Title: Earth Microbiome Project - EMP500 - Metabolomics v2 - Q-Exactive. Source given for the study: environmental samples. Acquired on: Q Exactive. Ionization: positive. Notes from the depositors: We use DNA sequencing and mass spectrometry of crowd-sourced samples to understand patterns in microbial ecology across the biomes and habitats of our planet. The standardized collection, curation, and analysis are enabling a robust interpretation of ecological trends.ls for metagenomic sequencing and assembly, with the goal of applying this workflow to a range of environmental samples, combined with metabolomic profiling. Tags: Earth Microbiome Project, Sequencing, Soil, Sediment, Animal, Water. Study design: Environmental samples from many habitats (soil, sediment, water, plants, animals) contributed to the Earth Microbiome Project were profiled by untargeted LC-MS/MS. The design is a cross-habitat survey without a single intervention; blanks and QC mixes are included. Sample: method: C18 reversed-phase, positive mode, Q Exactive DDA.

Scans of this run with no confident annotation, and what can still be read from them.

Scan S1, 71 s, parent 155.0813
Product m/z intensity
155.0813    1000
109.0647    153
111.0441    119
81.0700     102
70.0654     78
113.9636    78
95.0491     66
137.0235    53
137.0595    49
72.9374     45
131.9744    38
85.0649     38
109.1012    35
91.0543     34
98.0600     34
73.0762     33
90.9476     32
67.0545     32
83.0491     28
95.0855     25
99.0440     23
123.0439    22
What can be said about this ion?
Tentative composition C7H11N2O2+.

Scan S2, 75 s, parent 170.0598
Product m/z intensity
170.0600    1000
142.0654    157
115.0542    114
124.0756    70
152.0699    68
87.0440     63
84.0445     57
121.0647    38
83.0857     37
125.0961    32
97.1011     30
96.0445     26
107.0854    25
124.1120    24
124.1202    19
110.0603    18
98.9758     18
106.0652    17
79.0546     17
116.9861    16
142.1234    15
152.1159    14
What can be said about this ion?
Tentative composition C11H8NO+.

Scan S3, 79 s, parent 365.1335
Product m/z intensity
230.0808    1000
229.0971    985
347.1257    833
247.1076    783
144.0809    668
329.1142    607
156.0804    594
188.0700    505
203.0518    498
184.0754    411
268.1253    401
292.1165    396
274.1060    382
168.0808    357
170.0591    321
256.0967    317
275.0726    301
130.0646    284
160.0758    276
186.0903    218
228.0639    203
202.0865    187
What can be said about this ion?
Low-mass fragments fit 156.0804 C11H10N+, 144.0809 C10H10N+.
